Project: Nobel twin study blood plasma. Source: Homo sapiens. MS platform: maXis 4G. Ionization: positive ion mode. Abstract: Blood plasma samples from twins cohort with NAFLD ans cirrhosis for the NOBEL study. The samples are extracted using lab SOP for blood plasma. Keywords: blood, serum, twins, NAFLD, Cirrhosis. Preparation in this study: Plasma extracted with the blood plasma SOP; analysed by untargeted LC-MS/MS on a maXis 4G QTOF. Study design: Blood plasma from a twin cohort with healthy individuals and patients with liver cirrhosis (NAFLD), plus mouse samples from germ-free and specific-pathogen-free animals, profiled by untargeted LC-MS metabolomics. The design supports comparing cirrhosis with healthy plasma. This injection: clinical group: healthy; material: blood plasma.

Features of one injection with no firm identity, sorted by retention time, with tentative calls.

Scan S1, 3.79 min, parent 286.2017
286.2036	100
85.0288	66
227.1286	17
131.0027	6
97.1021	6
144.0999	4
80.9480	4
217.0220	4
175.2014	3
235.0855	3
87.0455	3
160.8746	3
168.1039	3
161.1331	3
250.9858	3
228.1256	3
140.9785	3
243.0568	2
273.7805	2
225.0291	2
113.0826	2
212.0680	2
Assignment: Mass differences fit C3H9N to 227.1286. Fragments with one fitting formula: 85.0288 C4H5O2+. Ranked ion formulas (unconfirmed): C15H28NO4+ (score 0.21, explains 31%). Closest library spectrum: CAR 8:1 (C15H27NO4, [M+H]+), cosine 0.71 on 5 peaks; too weak to name it.

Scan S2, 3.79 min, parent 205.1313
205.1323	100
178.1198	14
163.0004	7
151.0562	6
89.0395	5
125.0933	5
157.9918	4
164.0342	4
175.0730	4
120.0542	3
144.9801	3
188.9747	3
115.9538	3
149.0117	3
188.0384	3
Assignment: Mass differences fit HCN to 178.1198. The ion is C10H18N2NaO+. A better scan would help confirm this.

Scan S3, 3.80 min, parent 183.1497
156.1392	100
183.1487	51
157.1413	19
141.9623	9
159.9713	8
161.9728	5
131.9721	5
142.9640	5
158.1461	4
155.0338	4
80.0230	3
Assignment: Mass differences fit HCN to 156.1392. C10H19N2O+; most likely C10H18N2O as [M+H]+. No structure assigned. A better scan would help confirm this.

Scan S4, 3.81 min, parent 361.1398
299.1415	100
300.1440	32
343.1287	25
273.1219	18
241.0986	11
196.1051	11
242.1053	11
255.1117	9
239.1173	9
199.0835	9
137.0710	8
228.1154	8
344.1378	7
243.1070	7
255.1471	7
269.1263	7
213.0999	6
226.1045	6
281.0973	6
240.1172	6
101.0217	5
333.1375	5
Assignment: Mass differences fit H2O to 343.1287. Best ion formula, uncertain: C18H21N2O6+.

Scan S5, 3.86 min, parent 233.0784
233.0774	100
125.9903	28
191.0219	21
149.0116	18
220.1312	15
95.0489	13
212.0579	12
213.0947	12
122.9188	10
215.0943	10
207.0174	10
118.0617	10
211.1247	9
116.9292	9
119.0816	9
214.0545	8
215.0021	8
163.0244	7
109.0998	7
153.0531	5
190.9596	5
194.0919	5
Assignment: The ion is C11H14NaO4+. This ion alone may not settle the call. Much of the strong signal is not assigned to this ion.

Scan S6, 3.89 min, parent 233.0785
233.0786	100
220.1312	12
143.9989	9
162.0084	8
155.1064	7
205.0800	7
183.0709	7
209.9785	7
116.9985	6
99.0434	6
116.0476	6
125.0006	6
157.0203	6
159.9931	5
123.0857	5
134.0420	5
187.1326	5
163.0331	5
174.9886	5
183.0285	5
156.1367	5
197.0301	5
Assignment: Best ion formula, uncertain: C11H14NaO4+. This ion alone may not settle the call.

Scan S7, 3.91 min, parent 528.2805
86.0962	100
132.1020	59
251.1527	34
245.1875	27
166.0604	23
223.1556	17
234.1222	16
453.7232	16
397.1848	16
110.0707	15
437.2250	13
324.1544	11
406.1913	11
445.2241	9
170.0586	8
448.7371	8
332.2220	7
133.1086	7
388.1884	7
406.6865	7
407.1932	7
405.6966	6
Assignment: Fragments with one fitting formula: 132.1020 C6H14NO2+, 86.0962 C5H12N+. Possible markers: 86.0962 (leucine or isoleucine immonium).

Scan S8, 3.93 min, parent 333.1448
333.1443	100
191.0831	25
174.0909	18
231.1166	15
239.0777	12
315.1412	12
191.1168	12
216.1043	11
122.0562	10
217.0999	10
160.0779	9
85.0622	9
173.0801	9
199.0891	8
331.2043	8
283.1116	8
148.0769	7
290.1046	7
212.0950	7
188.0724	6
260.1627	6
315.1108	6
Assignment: Best ion formula, uncertain: C17H21N2O5+. A better scan would help confirm this.

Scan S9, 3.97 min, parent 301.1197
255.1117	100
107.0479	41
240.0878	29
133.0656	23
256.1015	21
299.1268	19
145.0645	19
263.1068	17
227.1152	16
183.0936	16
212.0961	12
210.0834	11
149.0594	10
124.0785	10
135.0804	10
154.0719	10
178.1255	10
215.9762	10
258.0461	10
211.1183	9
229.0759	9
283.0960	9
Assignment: The ion is C16H17N2O4+. A better scan would help confirm this.

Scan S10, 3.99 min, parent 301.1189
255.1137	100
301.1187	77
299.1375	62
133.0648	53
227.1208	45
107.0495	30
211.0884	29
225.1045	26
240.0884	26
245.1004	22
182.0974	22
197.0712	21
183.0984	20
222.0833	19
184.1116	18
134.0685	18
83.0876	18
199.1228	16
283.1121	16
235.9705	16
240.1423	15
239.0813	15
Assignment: Mass differences fit CH2O2 to 255.1137. The ion is C16H17N2O4+. A better scan would help confirm this.

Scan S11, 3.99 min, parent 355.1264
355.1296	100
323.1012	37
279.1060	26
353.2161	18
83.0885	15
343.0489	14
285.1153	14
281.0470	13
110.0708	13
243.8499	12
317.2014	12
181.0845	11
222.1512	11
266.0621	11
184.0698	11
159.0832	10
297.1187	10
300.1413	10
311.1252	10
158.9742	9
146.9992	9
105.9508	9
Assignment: Mass differences fit CH4O to 323.1012.

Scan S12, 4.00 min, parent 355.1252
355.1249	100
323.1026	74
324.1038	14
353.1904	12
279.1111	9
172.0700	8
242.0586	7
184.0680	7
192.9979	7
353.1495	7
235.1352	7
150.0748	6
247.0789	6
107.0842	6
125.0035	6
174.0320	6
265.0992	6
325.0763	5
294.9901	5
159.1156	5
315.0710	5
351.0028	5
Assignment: Best ion formula, uncertain: C17H20N2NaO5+. This ion alone may not settle the call.

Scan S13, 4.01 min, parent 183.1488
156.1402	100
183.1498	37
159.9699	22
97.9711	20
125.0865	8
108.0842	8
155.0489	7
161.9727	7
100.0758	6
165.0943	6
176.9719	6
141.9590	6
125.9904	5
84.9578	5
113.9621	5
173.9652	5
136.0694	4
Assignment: The ion is C10H19N2O+. A better scan would help confirm this. Much of the strong signal is not assigned to this ion.

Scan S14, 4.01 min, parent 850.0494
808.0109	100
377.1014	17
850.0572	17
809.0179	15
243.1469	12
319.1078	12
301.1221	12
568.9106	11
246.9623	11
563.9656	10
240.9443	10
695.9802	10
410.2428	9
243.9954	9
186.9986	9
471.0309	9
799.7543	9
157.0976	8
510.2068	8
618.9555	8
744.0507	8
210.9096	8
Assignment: Fragments with one fitting formula: 157.0976 C7H13N2O2+.

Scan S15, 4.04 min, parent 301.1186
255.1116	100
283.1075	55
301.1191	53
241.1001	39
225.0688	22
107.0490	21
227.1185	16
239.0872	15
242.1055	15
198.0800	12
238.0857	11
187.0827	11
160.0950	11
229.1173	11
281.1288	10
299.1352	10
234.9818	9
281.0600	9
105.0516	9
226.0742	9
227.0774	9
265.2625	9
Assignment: Mass differences fit H2O to 283.1075, C2H2O3 to 227.1185. C16H17N2O4+; most likely C16H16N2O4 as [M+H]+. No structure assigned.

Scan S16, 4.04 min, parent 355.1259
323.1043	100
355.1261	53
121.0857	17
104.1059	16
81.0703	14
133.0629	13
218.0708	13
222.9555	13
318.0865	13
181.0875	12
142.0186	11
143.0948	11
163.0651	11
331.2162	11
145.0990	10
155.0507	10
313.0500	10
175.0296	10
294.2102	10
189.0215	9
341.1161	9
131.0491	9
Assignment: Best ion formula, uncertain: C17H20N2NaO5+. A better scan would help confirm this.

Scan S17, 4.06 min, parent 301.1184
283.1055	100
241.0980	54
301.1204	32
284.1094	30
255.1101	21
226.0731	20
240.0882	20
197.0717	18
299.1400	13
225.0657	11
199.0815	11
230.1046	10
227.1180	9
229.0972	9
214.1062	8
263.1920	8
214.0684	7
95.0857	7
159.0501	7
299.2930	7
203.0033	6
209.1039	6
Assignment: Mass differences fit C2H4O2 to 241.0980. C16H17N2O4+; most likely C16H16N2O4 as [M+H]+. No structure assigned.

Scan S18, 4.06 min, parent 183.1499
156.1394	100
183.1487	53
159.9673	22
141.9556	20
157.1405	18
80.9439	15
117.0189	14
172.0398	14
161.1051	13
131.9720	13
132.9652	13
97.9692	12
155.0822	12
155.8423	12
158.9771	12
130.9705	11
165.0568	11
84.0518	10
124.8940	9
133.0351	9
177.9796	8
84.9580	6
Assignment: Mass differences fit HCN to 156.1394. The ion is C10H19N2O+. A better scan would help confirm this. Much of the strong signal is not assigned to this ion.

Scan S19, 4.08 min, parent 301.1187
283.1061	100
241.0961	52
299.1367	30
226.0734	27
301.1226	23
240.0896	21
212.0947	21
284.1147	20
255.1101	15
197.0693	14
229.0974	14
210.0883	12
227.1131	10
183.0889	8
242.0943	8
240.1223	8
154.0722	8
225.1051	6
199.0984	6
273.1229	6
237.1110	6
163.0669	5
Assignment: C16H17N2O4+; most likely C16H16N2O4 as [M+H]+. No structure assigned.

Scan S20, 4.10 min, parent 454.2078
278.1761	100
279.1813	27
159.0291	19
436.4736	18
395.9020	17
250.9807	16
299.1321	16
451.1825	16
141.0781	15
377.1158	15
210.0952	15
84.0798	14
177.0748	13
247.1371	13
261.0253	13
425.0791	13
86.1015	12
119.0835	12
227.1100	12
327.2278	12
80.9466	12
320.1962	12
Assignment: Mass differences fit C6H8O6 to 278.1761. Best ion formula, uncertain: C22H32NO9+.

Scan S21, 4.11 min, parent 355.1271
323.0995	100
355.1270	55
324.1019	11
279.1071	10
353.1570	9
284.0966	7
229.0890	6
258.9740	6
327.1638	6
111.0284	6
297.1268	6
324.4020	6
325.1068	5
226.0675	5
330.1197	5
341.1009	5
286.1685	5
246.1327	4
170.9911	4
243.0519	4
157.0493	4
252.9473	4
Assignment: C17H20N2NaO5+; most likely C17H20N2O5 as [M+Na]+. No structure assigned. This ion alone may not settle the call.

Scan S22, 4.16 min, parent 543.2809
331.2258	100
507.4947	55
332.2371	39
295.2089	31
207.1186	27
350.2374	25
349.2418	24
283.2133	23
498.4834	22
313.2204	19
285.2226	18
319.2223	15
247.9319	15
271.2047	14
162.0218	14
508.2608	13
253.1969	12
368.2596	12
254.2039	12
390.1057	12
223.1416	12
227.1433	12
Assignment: Best ion formula, uncertain: C27H43O11+. A better scan would help confirm this.
